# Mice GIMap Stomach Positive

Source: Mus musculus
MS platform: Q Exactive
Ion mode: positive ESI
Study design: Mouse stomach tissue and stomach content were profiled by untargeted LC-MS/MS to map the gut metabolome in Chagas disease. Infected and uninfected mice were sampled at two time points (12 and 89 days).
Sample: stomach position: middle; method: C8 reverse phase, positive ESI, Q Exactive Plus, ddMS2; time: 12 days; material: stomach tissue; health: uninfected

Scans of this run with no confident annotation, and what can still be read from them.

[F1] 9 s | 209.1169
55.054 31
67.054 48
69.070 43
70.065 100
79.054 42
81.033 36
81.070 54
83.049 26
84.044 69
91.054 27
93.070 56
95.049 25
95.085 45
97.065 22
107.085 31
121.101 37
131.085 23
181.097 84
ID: Low-mass fragments fit 131.085 C10H11+, 121.101 C9H13+, 107.085 C8H11+, 97.065 C6H9O+, 95.085 C7H11+, 95.049 C6H7O+, 93.070 C7H9+, 91.054 C7H7+, 83.049 C5H7O+, 81.070 C6H9+, 81.033 C5H5O+, 79.054 C6H7+, 70.065 C4H8N+, 69.070 C5H9+, 67.054 C5H7+, 55.054 C4H7+. Often a marker: 91.054 (benzyl or tropylium), 70.065 (proline immonium); isomers are possible.

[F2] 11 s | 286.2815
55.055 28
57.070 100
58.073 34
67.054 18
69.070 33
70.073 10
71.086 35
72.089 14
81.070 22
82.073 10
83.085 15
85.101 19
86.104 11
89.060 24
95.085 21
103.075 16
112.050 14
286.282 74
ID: [M+H]+ of C18H36O2; a weak lead is stearic acid, CCCCCCCCCCCCCCCCCC(=O)O or something close to it. What was isolated is the M+1 isotope of that ion.

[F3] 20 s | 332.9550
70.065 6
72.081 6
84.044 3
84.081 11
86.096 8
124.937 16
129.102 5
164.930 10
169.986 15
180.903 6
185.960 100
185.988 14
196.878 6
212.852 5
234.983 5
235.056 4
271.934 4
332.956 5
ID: Low-mass fragments fit 129.102 C6H13N2O+, 86.096 C5H12N+, 84.081 C5H10N+, 72.081 C4H10N+, 70.065 C4H8N+.

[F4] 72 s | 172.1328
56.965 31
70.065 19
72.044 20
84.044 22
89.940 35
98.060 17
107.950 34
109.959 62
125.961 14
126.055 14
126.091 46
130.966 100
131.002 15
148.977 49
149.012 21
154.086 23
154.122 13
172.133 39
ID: Ion C9H18NO2+, likely [M+H]+ of C9H17NO2; structure open. Much of the strong signal is not assigned to this ion.

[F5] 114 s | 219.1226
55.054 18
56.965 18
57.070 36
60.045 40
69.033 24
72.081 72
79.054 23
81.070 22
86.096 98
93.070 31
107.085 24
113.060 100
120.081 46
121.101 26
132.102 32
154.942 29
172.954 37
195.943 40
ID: Precursor loses C6H10O5 to 57.070. Low-mass fragments fit 120.081 C8H10N+, 113.060 C6H9O2+, 86.096 C5H12N+, 81.070 C6H9+, 72.081 C4H10N+, 69.033 C4H5O+, 60.045 C2H6NO+, 57.070 C4H9+, 55.054 C4H7+. Often a marker: 120.081 (phenylalanine immonium), 86.096 (leucine or isoleucine immonium); isomers are possible.

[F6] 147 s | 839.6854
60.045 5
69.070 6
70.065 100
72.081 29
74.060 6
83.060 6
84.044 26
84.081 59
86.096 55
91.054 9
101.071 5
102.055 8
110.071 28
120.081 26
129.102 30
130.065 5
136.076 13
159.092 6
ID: Low-mass fragments fit 159.092 C10H11N2+, 136.076 C8H10NO+, 129.102 C6H13N2O+, 120.081 C8H10N+, 110.071 C5H8N3+, 102.055 C4H8NO2+, 101.071 C4H9N2O+, 91.054 C7H7+, 86.096 C5H12N+, 84.081 C5H10N+, 84.044 C4H6NO+, 83.060 C4H7N2+, 74.060 C3H8NO+, 72.081 C4H10N+, 70.065 C4H8N+, 69.070 C5H9+. Often a marker: 120.081 (phenylalanine immonium), 110.071 (histidine immonium), 86.096 (leucine or isoleucine immonium); isomers are possible.

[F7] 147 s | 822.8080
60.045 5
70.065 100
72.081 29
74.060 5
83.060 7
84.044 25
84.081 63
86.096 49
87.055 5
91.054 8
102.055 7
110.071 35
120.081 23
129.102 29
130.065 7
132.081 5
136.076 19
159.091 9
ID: Low-mass fragments fit 159.091 C10H11N2+, 136.076 C8H10NO+, 130.065 C9H8N+, 129.102 C6H13N2O+, 120.081 C8H10N+, 110.071 C5H8N3+, 102.055 C4H8NO2+, 91.054 C7H7+, 86.096 C5H12N+, 84.081 C5H10N+, 84.044 C4H6NO+, 83.060 C4H7N2+, 74.060 C3H8NO+, 72.081 C4H10N+, 70.065 C4H8N+, 60.045 C2H6NO+. Often a marker: 136.076 (tyrosine immonium), 120.081 (phenylalanine immonium), 110.071 (histidine immonium); isomers are possible.

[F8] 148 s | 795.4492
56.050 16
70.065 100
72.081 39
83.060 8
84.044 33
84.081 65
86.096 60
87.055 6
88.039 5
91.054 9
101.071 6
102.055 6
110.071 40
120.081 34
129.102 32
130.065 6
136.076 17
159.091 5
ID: Low-mass fragments fit 159.091 C10H11N2+, 136.076 C8H10NO+, 130.065 C9H8N+, 129.102 C6H13N2O+, 120.081 C8H10N+, 110.071 C5H8N3+, 102.055 C4H8NO2+, 101.071 C4H9N2O+, 91.054 C7H7+, 88.039 C3H6NO2+, 87.055 C3H7N2O+, 86.096 C5H12N+, 84.081 C5H10N+, 84.044 C4H6NO+, 83.060 C4H7N2+, 72.081 C4H10N+, 70.065 C4H8N+, 56.050 C3H6N+. Often a marker: 136.076 (tyrosine immonium), 120.081 (phenylalanine immonium), 110.071 (histidine immonium); isomers are possible.

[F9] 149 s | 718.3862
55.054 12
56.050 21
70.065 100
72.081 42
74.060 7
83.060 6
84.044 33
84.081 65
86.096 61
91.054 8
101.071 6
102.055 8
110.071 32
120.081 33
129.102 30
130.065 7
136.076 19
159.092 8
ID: Low-mass fragments fit 159.092 C10H11N2+, 136.076 C8H10NO+, 130.065 C9H8N+, 129.102 C6H13N2O+, 120.081 C8H10N+, 110.071 C5H8N3+, 102.055 C4H8NO2+, 101.071 C4H9N2O+, 91.054 C7H7+, 86.096 C5H12N+, 84.081 C5H10N+, 84.044 C4H6NO+, 83.060 C4H7N2+, 74.060 C3H8NO+, 72.081 C4H10N+, 70.065 C4H8N+, 56.050 C3H6N+, 55.054 C4H7+. Often a marker: 136.076 (tyrosine immonium), 120.081 (phenylalanine immonium), 110.071 (histidine immonium); isomers are possible.

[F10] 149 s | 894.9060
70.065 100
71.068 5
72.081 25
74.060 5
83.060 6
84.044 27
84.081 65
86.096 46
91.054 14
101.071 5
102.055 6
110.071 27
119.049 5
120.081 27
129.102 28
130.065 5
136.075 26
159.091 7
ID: Low-mass fragments fit 159.091 C10H11N2+, 136.075 C8H10NO+, 130.065 C9H8N+, 129.102 C6H13N2O+, 120.081 C8H10N+, 110.071 C5H8N3+, 102.055 C4H8NO2+, 91.054 C7H7+, 86.096 C5H12N+, 84.081 C5H10N+, 84.044 C4H6NO+, 83.060 C4H7N2+, 72.081 C4H10N+, 70.065 C4H8N+. Often a marker: 136.075 (tyrosine immonium), 120.081 (phenylalanine immonium), 110.071 (histidine immonium); isomers are possible.

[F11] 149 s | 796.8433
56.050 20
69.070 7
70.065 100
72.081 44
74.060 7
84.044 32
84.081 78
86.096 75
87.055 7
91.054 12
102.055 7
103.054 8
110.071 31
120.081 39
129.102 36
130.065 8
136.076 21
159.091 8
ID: Low-mass fragments fit 159.091 C10H11N2+, 136.076 C8H10NO+, 130.065 C9H8N+, 129.102 C6H13N2O+, 120.081 C8H10N+, 110.071 C5H8N3+, 103.054 C8H7+, 102.055 C4H8NO2+, 91.054 C7H7+, 87.055 C3H7N2O+, 86.096 C5H12N+, 84.081 C5H10N+, 84.044 C4H6NO+, 74.060 C3H8NO+, 72.081 C4H10N+, 70.065 C4H8N+, 69.070 C5H9+, 56.050 C3H6N+. Often a marker: 136.076 (tyrosine immonium), 120.081 (phenylalanine immonium), 110.071 (histidine immonium); isomers are possible.

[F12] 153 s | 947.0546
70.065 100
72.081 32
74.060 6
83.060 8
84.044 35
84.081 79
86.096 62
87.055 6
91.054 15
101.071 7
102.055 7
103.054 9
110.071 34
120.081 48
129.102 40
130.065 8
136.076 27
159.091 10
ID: Low-mass fragments fit 159.091 C10H11N2+, 136.076 C8H10NO+, 130.065 C9H8N+, 129.102 C6H13N2O+, 120.081 C8H10N+, 110.071 C5H8N3+, 103.054 C8H7+, 102.055 C4H8NO2+, 101.071 C4H9N2O+, 91.054 C7H7+, 87.055 C3H7N2O+, 86.096 C5H12N+, 84.081 C5H10N+, 84.044 C4H6NO+, 83.060 C4H7N2+, 74.060 C3H8NO+, 72.081 C4H10N+, 70.065 C4H8N+. Often a marker: 136.076 (tyrosine immonium), 120.081 (phenylalanine immonium), 110.071 (histidine immonium); isomers are possible.

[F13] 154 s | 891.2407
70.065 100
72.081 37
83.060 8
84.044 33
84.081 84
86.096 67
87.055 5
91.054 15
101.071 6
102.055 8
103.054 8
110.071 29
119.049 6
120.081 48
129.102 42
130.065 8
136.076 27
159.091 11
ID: Low-mass fragments fit 159.091 C10H11N2+, 136.076 C8H10NO+, 130.065 C9H8N+, 129.102 C6H13N2O+, 120.081 C8H10N+, 110.071 C5H8N3+, 103.054 C8H7+, 102.055 C4H8NO2+, 101.071 C4H9N2O+, 91.054 C7H7+, 87.055 C3H7N2O+, 86.096 C5H12N+, 84.081 C5H10N+, 84.044 C4H6NO+, 83.060 C4H7N2+, 72.081 C4H10N+, 70.065 C4H8N+. Often a marker: 136.076 (tyrosine immonium), 120.081 (phenylalanine immonium), 110.071 (histidine immonium); isomers are possible.

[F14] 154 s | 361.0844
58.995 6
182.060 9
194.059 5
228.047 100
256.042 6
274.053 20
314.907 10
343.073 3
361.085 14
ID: Tentative formulas, best first: C17H17N2O5S+, score 0.84. If right, neutral C17H16N2O5S, [M+H]+. Assuming C17H17N2O5S+: main product ions: 274.053 C14H12NO3S+, 256.042 C14H10NO2S+, 228.047 C13H10NOS+, 194.059 C13H8NO+, 182.060 C12H8NO+, 58.995 C2H3S+.

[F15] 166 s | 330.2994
55.055 18 C4H7+
57.070 14 C4H9+
60.045 100 C2H6NO+
67.054 36 C5H7+
69.070 23 C5H9+
72.081 15 C4H10N+
81.070 39 C6H9+
83.085 14 C6H11+
87.044 12 C4H7O2+
93.070 12 C7H9+
95.085 32 C7H11+
109.101 16 C8H13+
193.195 15
269.266 14
277.216 18
294.279 29 C19H36NO+ loss of 2 H2O
313.219 38
330.299 32 precursor
ID: Ion C19H40NO3+, likely [M+H]+ of C19H39NO3; structure open.
Ranked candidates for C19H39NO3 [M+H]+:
- Penaresidin A, CCC(C)C(O)CCCCCCCCCCC1NC(CO)C1O (6%)
- CCC(C)CC(O)CCCCCCCCCC1NC(CO)C1O (4%)
- something else (90%)
